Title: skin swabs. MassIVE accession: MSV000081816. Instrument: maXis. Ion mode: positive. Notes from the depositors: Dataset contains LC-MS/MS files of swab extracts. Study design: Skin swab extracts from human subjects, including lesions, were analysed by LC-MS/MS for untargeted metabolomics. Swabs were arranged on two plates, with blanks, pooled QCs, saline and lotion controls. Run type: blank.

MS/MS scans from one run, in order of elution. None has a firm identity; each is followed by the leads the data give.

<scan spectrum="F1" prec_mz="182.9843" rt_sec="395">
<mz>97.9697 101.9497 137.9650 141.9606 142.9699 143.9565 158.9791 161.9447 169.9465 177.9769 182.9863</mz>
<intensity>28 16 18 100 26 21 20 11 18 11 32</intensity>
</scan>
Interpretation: Reads as inorganic or metal-containing ion. A better scan would help confirm this. (p = 0.76)

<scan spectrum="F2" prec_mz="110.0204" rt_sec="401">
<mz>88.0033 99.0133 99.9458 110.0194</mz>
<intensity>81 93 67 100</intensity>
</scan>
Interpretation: Reads as magnesium adduct ion (MgC2H7O2Na+). A better scan would help confirm this. (p = 0.80)

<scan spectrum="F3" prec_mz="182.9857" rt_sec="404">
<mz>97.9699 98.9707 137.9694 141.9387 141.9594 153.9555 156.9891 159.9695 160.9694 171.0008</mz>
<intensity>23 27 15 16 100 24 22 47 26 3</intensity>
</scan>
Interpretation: Reads as iron adduct ion (FeC5H7N2O2+). (p = 0.70)

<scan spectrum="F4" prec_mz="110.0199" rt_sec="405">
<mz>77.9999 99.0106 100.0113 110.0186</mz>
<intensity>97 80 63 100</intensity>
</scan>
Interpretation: Reads as magnesium adduct ion (MgC2H7O2Na+). A better scan would help confirm this. (p = 0.80)

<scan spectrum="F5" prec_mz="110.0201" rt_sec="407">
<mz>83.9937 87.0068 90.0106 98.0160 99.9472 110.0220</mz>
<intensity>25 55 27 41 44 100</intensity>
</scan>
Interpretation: Reads as magnesium adduct ion (MgC2H7O2Na+). A better scan would help confirm this. (p = 0.78)

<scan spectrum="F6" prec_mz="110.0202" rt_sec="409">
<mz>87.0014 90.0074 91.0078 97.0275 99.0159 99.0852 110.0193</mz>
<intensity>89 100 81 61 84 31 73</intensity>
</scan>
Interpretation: Reads as magnesium adduct ion (MgC2H7O2Na+). A better scan would help confirm this. (p = 0.79)

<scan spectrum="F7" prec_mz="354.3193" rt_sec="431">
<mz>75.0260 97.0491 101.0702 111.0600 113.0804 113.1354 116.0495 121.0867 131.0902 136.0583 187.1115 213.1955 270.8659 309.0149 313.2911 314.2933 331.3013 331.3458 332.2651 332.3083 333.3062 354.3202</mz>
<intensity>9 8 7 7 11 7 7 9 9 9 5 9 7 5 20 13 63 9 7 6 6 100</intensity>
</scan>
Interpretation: Not annotated.

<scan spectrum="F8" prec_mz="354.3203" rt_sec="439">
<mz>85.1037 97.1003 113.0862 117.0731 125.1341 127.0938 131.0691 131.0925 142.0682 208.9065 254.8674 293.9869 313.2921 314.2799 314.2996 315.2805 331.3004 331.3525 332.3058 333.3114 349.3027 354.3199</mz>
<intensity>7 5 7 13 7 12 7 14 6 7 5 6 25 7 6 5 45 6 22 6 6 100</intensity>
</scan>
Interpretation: No annotation.

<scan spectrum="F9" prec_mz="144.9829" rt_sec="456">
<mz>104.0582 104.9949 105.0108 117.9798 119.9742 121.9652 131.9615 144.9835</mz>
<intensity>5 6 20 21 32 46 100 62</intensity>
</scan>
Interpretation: Tentative composition C5H2N2NaS+. A better scan would help confirm this. Some main peaks are unassigned, so the spectrum may be mixed.

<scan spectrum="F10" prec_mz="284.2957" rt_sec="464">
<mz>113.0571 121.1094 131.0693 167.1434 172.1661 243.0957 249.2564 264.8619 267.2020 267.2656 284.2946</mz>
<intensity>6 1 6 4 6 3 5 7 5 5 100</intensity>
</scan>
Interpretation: Tentative composition C18H38NO+. A better scan would help confirm this.

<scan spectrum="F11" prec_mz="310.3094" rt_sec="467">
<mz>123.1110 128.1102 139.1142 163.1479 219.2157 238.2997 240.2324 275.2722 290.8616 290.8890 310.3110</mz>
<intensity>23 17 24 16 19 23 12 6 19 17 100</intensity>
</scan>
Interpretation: Tentative composition C20H40NO+. A better scan would help confirm this.

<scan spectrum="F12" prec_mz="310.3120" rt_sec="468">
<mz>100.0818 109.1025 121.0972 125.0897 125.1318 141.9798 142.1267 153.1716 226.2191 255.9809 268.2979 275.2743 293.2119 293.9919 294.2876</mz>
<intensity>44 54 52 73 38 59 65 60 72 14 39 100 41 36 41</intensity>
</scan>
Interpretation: Tentative composition C20H40NO+. A better scan would help confirm this.

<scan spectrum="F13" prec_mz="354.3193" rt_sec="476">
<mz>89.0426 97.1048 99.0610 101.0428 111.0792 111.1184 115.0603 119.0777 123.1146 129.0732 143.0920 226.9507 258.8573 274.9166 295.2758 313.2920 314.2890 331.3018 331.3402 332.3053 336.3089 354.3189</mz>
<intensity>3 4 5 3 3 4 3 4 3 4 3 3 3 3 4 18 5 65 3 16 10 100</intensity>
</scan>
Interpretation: Precursor loses H2O to 336.3089.

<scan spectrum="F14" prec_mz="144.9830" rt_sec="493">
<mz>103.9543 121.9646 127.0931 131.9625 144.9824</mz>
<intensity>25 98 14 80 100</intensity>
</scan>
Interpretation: Reads as chromium adduct ion (CrC2H7NO3+). (p = 0.86)

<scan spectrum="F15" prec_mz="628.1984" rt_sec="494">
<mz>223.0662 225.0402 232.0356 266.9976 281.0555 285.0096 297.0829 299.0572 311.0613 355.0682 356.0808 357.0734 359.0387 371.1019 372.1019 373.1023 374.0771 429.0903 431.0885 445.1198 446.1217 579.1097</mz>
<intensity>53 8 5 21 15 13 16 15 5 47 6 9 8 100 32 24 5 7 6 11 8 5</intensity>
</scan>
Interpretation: Reads as siloxane background ion. (p = 0.95)

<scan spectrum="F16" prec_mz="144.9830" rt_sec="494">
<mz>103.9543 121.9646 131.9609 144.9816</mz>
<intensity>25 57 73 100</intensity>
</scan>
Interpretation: Reads as chromium adduct ion (CrC2H7NO3+). (p = 0.86)

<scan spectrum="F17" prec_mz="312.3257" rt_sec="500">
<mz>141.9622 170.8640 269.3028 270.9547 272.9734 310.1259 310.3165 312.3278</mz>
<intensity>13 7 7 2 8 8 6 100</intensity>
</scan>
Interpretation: Tentative composition C20H42NO+. A better scan would help confirm this.

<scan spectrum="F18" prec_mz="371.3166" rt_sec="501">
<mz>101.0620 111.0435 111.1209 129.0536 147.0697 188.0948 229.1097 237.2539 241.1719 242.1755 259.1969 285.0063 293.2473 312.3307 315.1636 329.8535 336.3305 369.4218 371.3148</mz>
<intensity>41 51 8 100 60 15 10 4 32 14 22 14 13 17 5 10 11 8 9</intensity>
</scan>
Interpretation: Ion formula C22H43O4+; adduct and structure open. A better scan would help confirm this. Some main peaks are unassigned, so the spectrum may be mixed.

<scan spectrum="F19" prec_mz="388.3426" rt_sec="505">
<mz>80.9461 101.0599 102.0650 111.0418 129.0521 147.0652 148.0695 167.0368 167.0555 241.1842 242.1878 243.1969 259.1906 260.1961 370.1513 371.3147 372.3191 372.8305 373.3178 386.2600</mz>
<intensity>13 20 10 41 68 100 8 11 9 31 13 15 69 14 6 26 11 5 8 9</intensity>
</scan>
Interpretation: Tentatively Di(2-ethylhexyl) adipate, CCCCC(CC)COC(=O)CCCCC(=O)OCC(CC)CCCC (C22H42O4, [M+NH4]+). (p = 0.70).
Chance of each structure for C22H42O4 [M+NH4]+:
- Di(2-ethylhexyl) adipate, CCCCC(CC)COC(=O)CCCCC(=O)OCC(CC)CCCC: 0.70
- Dioctyl adipate, CCCCCCCCOC(=O)CCCCC(=O)OCCCCCCCC: 0.13
- bis(6-methylheptyl) hexanedioate, CC(C)CCCCCOC(=O)CCCCC(=O)OCCCCCC(C)C: 0.03
- bis(2,2,4-trimethylpentyl) hexanedioate, CC(C)CC(C)(C)COC(=O)CCCCC(=O)OCC(C)(C)CC(C)C: 0.03
- not listed: 0.11
Peak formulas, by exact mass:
- 101.0599 C5H9O2+
- 147.0652 C6H11O4+
- 243.1969 C14H27O3+
- 259.1906 C14H27O4+
- 371.3147 C22H43O4+

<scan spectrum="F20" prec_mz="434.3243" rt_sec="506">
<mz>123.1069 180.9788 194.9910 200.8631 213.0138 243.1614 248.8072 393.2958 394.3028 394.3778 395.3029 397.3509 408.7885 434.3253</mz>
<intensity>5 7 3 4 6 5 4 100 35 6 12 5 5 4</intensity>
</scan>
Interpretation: Tentative composition C24H45NNaO4+. This ion alone may not settle the call. (p = 0.70).
Peak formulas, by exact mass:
- 243.1614 C13H23O4+
- 434.3253 C24H45NNaO4+ precursor

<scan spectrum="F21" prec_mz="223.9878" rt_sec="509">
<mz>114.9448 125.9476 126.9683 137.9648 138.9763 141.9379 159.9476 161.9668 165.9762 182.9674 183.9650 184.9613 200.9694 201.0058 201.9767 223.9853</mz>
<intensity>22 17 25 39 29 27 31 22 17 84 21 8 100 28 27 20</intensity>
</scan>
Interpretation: Reads as inorganic or metal-containing ion. A better scan would help confirm this. (p = 0.77)

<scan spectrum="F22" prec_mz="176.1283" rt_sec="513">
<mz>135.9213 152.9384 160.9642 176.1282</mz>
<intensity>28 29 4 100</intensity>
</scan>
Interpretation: Tentative composition C8H18NO3+.
